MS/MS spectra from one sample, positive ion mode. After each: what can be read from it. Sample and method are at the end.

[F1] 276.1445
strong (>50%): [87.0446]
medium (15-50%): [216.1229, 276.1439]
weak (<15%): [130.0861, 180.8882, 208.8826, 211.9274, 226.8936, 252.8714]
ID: [M+H]+ of C12H21NO6, probably 2-[bis(2-acetyloxyethyl)amino]ethyl acetate, CC(=O)OCCN(CCOC(C)=O)CCOC(C)=O. Likely class: Carboxylic acids and derivatives. Confidence 0.75. RT = 0.4 min.
Structure candidates for C12H21NO6 [M+H]+, most likely first: 2-[bis(2-acetyloxyethyl)amino]ethyl acetate, CC(=O)OCCN(CCOC(C)=O)CCOC(C)=O: 0.75; other: 0.25
Peak formulas, by exact mass: m/z 87.0446 C4H7O2+ (*CCOC(C)=O); m/z 216.1229 C10H18NO4+ (*CCN(CCOC(C)=O)CCOC(C)=O); m/z 276.1439 C12H22NO6+ precursor

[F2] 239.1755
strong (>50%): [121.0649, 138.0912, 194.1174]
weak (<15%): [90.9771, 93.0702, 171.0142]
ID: Likely formula C13H19NO2 ([M+NH4]+, ion C13H23N2O2+). Likely class: Phenols. Confidence 0.87. RT = 0.4 min.
Structure candidates for C13H19NO2 [M+NH4]+, most likely first: CCC(C)C(=O)NCCc1ccc(O)cc1: 0.13; C5:0 Tyramine, CCCCC(=O)NCCc1ccc(O)cc1: 0.08; N-[2-(4-hydroxyphenyl)ethyl]-3-methylbutanamide, CC(C)CC(=O)NCCc1ccc(O)cc1: 0.06; other: 0.73
Peak formulas, by exact mass: m/z 121.0649 C8H9O+; m/z 138.0912 C8H12NO+; m/z 194.1174 C11H16NO2+ (C2H7N lost)

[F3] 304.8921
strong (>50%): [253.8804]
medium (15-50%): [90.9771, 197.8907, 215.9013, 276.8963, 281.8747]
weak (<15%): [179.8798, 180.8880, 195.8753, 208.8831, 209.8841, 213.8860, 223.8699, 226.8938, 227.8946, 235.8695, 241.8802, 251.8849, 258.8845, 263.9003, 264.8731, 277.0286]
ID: Reads as inorganic or metal-containing ion. Confidence 0.80. RT = 0.4 min

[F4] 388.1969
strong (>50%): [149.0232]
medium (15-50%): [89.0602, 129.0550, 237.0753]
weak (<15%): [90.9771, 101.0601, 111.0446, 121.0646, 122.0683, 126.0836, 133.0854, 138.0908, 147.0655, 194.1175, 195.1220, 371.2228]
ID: Likely formula C18H26O8 ([M+NH4]+, ion C18H30NO8+). Confidence 0.75. RT = 0.5 min.
Peak formulas, by exact mass: m/z 89.0602 C4H9O2+; m/z 101.0601 C5H9O2+; m/z 111.0446 C6H7O2+; m/z 129.0550 C6H9O3+; m/z 147.0655 C6H11O4+; m/z 149.0232 C8H5O3+; m/z 194.1175 C11H16NO2+

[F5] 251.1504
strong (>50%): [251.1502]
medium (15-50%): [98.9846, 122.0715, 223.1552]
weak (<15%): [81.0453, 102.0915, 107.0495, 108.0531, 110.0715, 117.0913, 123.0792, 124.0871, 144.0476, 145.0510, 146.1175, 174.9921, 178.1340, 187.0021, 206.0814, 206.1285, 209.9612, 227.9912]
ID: Mass differences fit CO to 223.1552. Small ions: 81.0453 C4H5N2+. No formula scored well. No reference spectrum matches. RT = 0.5 min

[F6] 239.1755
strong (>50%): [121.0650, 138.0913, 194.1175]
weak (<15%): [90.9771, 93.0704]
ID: Likely formula C13H19NO2 ([M+NH4]+, ion C13H23N2O2+). Likely class: Phenols. Confidence 0.87. RT = 0.5 min.
Structure candidates for C13H19NO2 [M+NH4]+, most likely first: CCC(C)C(=O)NCCc1ccc(O)cc1: 0.13; C5:0 Tyramine, CCCCC(=O)NCCc1ccc(O)cc1: 0.08; N-[2-(4-hydroxyphenyl)ethyl]-3-methylbutanamide, CC(C)CC(=O)NCCc1ccc(O)cc1: 0.06; other: 0.73
Peak formulas, by exact mass: m/z 121.0650 C8H9O+; m/z 138.0913 C8H12NO+; m/z 194.1175 C11H16NO2+ (C2H7N lost)

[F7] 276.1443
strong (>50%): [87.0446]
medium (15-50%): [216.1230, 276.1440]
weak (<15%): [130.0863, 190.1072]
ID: [M+H]+ of C12H21NO6, probably 2-[bis(2-acetyloxyethyl)amino]ethyl acetate, CC(=O)OCCN(CCOC(C)=O)CCOC(C)=O. Likely class: Carboxylic acids and derivatives. Confidence 0.76. RT = 0.5 min.
Structure candidates for C12H21NO6 [M+H]+, most likely first: 2-[bis(2-acetyloxyethyl)amino]ethyl acetate, CC(=O)OCCN(CCOC(C)=O)CCOC(C)=O: 0.76; other: 0.24
Peak formulas, by exact mass: m/z 87.0446 C4H7O2+ (*CCOC(C)=O); m/z 216.1230 C10H18NO4+ (*CCN(CCOC(C)=O)CCOC(C)=O); m/z 276.1440 C12H22NO6+ precursor

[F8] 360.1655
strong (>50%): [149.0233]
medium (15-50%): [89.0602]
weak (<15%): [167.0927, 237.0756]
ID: [M+NH4]+ of C16H22O8; a weak lead is bis[2-(2-hydroxyethoxy)ethyl] benzene-1,2-dicarboxylate, O=C(OCCOCCO)c1ccccc1C(=O)OCCOCCO or something close to it. Likely class: Benzene and substituted derivatives. Confidence 0.52. RT = 0.5 min.
Structure candidates for C16H22O8 [M+NH4]+, most likely first: bis[2-(2-hydroxyethoxy)ethyl] benzene-1,2-dicarboxylate, O=C(OCCOCCO)c1ccccc1C(=O)OCCOCCO: 0.27; other: 0.73
Peak formulas, by exact mass: m/z 89.0602 C4H9O2+; m/z 149.0233 C8H5O3+

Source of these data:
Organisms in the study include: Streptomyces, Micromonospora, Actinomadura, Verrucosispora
MS platform: Q Exactive
This injection: material: bacterial culture crude extract; extract: ethyl acetate; strain: PTE-003; method: Q Exactive, C18, positive mode; medium: medium A1; time: 7 days
Data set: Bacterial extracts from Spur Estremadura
